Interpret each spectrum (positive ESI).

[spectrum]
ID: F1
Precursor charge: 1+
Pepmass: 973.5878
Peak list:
319.1100 <13.3> C17H20O4P+
375.1729 <100.0> C21H28O4P+
431.2354 <35.0> C25H36O4P+
487.2986 <4.8>
Annotation: Ion formula probably C58H87O8P2+. Retention 6.0 min.
Candidates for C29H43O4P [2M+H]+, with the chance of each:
- CC(C)(C)c1cc2c(c(C(C)(C)C)c1)OP(=O)(O)Oc1c(cc(C(C)(C)C)cc1C(C)(C)C)C2: 30%
- something else: 70%

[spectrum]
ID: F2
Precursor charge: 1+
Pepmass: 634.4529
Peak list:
121.0651 <22.3> C8H9O+
131.0707 <6.0> C6H11O3+
133.0863 <100.0> C6H13O3+
135.0812 <2.5>
147.0809 <15.4> C10H11O+
149.0965 <7.6> C10H13O+
163.1124 <4.7> C11H15O+
165.0915 <27.6> C10H13O2+
167.1071 <2.6>
175.0973 <3.6>
177.1126 <25.6> C8H17O4+
191.1072 <5.8> C12H15O2+
193.1229 <3.4>
209.1178 <12.4> C12H17O3+
211.1331 <3.0>
221.1393 <3.7>
235.1336 <2.1>
247.2063 <58.2> C17H27O+
273.2221 <7.4> C19H29O+
289.2536 <3.4>
291.2328 <91.0> C19H31O2+
317.2477 <2.3>
335.2592 <5.0> C21H35O3+
491.2867 <2.4>
617.4261 <2.3>
Annotation: Tentatively Nonoxynol-9, CCCCCCCCCc1ccc(OCCOCCOCCOCCOCCOCCOCCOCCOCCO)cc1 (C33H60O10, [M+NH4]+). Retention 6.4 min.
Candidates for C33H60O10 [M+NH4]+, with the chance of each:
- Nonoxynol-9, CCCCCCCCCc1ccc(OCCOCCOCCOCCOCCOCCOCCOCCOCCO)cc1: 52%
- CCC(C)CCC(CC)c1ccc(OCCOCCOCCOCCOCCOCCOCCOCCOCCO)cc1: 7%
- CCC(C)CC(C)(CC)c1ccc(OCCOCCOCCOCCOCCOCCOCCOCCOCCO)cc1: 6%
- CCCCCCC(C)(C)c1ccc(OCCOCCOCCOCCOCCOCCOCCOCCOCCO)cc1: 5%
- something else: 30%

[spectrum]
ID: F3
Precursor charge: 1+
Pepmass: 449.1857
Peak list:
97.0049 <7.8> CH6O3P+
117.0102 <100.0>
135.0212 <2.1>
147.0210 <51.4> C5H8O3P+
149.0365 <14.5> C5H10O3P+
159.0207 <6.4> C6H8O3P+
165.0316 <25.0> C5H10O4P+
179.0473 <13.3> C6H12O4P+
197.0580 <6.1>
210.9927 <5.6> C5H9O5P2+
211.0524 <5.1> C10H12O3P+
213.0083 <17.5> C5H11O5P2+
215.0836 <6.2> C10H16O3P+
229.0032 <2.8>
243.0187 <86.1> C6H13O6P2+
275.0238 <3.2>
323.1780 <5.0> C18H28O3P+
331.0861 <3.7>
353.1884 <8.5> C19H30O4P+ (loss of CH5O3P)
361.0974 <14.6> C15H23O6P2+ (loss of C5H12O)
371.1987 <4.3>
387.1500 <4.9> C18H29O5P2+ (loss of C2H6O2)
417.1603 <17.6> C19H31O6P2+ (loss of CH4O)
449.1857 <7.4> precursor
Annotation: Ion formula probably C20H35O7P2+. Retention 6.4 min.

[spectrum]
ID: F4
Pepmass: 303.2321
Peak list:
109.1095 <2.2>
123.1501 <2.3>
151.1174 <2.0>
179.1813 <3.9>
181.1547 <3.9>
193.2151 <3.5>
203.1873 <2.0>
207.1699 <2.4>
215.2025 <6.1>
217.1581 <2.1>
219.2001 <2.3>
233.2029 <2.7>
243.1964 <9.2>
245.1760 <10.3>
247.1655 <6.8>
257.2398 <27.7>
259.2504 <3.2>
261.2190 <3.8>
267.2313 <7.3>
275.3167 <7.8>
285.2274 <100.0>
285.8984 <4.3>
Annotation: Ion formula probably C20H31O2+. Much of the strong signal is not assigned to this ion. Retention 6.6 min.

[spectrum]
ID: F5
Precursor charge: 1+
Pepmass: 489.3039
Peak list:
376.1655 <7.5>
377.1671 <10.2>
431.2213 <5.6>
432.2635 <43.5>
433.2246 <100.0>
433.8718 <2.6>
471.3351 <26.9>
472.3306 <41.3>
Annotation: Ion formula probably C29H44O4P+. The selected precursor is its M+2 isotope peak. Retention 6.0 min.

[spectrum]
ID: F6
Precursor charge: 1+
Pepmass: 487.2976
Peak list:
319.1098 <19.4> C17H20O4P+
375.1727 <100.0> C21H28O4P+
431.2352 <14.5> C25H36O4P+ (loss of C4H8)
Annotation: Tentatively CC(C)(C)c1cc2c(c(C(C)(C)C)c1)OP(=O)(O)Oc1c(cc(C(C)(C)C)cc1C(C)(C)C)C2 (C29H43O4P, [M+H]+). Retention 6.1 min.
Candidates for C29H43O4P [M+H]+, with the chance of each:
- CC(C)(C)c1cc2c(c(C(C)(C)C)c1)OP(=O)(O)Oc1c(cc(C(C)(C)C)cc1C(C)(C)C)C2: 54%
- CC(C)(C)c1ccc2c(C(C)(C)C)c1Cc1c(C(C)(C)C)ccc(c1C(C)(C)C)OP(=O)(O)O2: 4%
- COP1(=O)Oc2c(cc(C(C)(C)C)cc2C(C)(C)C)-c2cc(C(C)(C)C)cc(C(C)(C)C)c2O1: 4%
- CC(C)(C)c1cc2c(c(C(C)(C)C)c1)Cc1c(cc(C(C)(C)C)cc1C(C)(C)C)OP(=O)(O)O2: 4%
- something else: 34%

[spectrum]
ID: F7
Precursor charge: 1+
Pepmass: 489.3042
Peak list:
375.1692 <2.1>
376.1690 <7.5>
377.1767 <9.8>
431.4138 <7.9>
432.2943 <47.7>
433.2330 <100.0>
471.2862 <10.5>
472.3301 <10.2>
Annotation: Ion formula probably C29H44O4P+. The selected precursor is its M+2 isotope peak. Retention 5.9 min.

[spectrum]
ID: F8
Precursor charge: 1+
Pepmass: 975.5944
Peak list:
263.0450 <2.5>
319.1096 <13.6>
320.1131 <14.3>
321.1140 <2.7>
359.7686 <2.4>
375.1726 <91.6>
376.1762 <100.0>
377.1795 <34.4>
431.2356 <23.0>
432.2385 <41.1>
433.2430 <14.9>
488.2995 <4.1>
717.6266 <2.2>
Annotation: Ion formula probably C58H87O8P2+. The selected precursor is its M+2 isotope peak. Retention 6.0 min.

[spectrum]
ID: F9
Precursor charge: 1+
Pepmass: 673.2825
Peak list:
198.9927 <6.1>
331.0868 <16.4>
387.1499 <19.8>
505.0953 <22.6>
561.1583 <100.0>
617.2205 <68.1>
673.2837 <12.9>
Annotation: Formula candidates: C33H46NaO13+ (94% of fragment height). Precursor loses C4H8 to 617.2205. Retention 6.3 min.

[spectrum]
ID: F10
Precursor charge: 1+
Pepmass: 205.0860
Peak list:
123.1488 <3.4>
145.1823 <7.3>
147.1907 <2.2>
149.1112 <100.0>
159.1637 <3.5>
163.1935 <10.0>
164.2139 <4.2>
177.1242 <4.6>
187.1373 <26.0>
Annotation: Ion formula probably C12H13O3+. A better scan would help confirm this. Much of the strong signal is not assigned to this ion. Retention 6.4 min.

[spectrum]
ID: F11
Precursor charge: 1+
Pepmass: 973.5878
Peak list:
263.0630 <4.0>
319.1017 <8.5>
375.1840 <50.2> C18H33O4P2+
431.2261 <41.2>
487.2970 <100.0>
487.9529 <2.9>
Annotation: Ion formula probably C58H87O8P2+. A better scan would help confirm this. Retention 6.0 min.

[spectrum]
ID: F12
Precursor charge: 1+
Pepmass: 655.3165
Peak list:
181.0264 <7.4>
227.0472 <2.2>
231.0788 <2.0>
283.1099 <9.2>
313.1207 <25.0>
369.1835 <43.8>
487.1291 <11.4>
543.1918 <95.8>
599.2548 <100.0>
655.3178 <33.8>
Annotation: Formula candidates: C40H44N2NaO5+ (100% of fragment height). Precursor loses C4H8 to 599.2548. Retention 6.1 min.

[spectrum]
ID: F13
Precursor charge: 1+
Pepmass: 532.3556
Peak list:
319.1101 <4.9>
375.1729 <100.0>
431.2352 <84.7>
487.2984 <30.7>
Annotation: Formula candidates: C31H51NO4P+ (100% of fragment height). Precursor loses C2H7N to 487.2984. Retention 6.1 min.

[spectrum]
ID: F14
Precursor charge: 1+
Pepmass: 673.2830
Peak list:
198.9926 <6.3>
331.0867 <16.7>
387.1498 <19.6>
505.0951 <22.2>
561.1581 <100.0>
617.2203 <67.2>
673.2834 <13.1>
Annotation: Formula candidates: C33H46NaO13+ (94% of fragment height). The first would be C33H46O13 as [M+Na]+. If C33H46NaO13+: fragments: 617.2203 C29H38NaO13+, 561.1581 C25H30NaO13+, 505.0951 C21H22NaO13+, 387.1498 C14H27O12+, 331.0867 C10H19O12+. Precursor loses C4H8 to 617.2203. Retention 6.5 min.

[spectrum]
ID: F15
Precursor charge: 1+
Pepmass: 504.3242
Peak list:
319.1098 <5.0> C17H20O4P+
375.1727 <100.0> C21H28O4P+
431.2350 <68.8> C25H36O4P+ (loss of C4H11N)
487.2985 <19.2> C29H44O4P+ (loss of NH3)
Annotation: Ion formula probably C29H47NO4P+. Retention 6.0 min.
Candidates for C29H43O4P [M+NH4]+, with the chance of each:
- CC(C)(C)c1cc2c(c(C(C)(C)C)c1)OP(=O)(O)Oc1c(cc(C(C)(C)C)cc1C(C)(C)C)C2: 47%
- something else: 53%

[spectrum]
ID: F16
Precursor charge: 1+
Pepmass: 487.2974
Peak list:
319.1099 <19.4> C17H20O4P+
375.1728 <100.0> C21H28O4P+
431.2353 <14.7> C25H36O4P+ (loss of C4H8)
Annotation: Tentatively CC(C)(C)c1cc2c(c(C(C)(C)C)c1)OP(=O)(O)Oc1c(cc(C(C)(C)C)cc1C(C)(C)C)C2 (C29H43O4P, [M+H]+). Retention 5.9 min.
Candidates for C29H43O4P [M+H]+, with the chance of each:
- CC(C)(C)c1cc2c(c(C(C)(C)C)c1)OP(=O)(O)Oc1c(cc(C(C)(C)C)cc1C(C)(C)C)C2: 54%
- CC(C)(C)c1ccc2c(C(C)(C)C)c1Cc1c(C(C)(C)C)ccc(c1C(C)(C)C)OP(=O)(O)O2: 4%
- COP1(=O)Oc2c(cc(C(C)(C)C)cc2C(C)(C)C)-c2cc(C(C)(C)C)cc(C(C)(C)C)c2O1: 4%
- CC(C)(C)c1cc2c(c(C(C)(C)C)c1)Cc1c(cc(C(C)(C)C)cc1C(C)(C)C)OP(=O)(O)O2: 4%
- something else: 34%

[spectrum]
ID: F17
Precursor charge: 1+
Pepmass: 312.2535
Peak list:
95.0489 <7.5> C6H7O+
121.0650 <31.2> C8H9O+
165.0913 <21.0> C10H13O2+
183.1019 <100.0> C10H15O3+
312.2513 <2.1> precursor
Annotation: Tentatively NP-40, CC(C)(C)CC(C)(C)c1ccc(OCCOCCO)cc1 (C18H30O3, [M+NH4]+). Retention 6.4 min.
Candidates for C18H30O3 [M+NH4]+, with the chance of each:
- NP-40, CC(C)(C)CC(C)(C)c1ccc(OCCOCCO)cc1: 50%
- something else: 50%

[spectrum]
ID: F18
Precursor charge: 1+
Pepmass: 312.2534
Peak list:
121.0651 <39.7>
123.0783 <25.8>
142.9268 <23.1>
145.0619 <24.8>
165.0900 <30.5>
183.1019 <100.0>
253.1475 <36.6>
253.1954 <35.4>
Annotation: Ion formula probably C18H34NO3+. Retention 6.6 min.

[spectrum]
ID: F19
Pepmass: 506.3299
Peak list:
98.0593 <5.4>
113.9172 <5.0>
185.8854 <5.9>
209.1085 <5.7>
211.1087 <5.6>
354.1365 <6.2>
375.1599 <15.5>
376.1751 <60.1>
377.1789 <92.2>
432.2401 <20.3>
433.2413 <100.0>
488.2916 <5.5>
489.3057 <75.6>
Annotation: Ion formula probably C29H47NO4P+. The selected precursor is its M+2 isotope peak. Retention 6.0 min.

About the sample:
Species: Homo sapiens
Acquired on: LTQ Velos ETD
Method: lipidomics LC-MS/MS positive mode
Material: cerebrospinal fluid
Clinical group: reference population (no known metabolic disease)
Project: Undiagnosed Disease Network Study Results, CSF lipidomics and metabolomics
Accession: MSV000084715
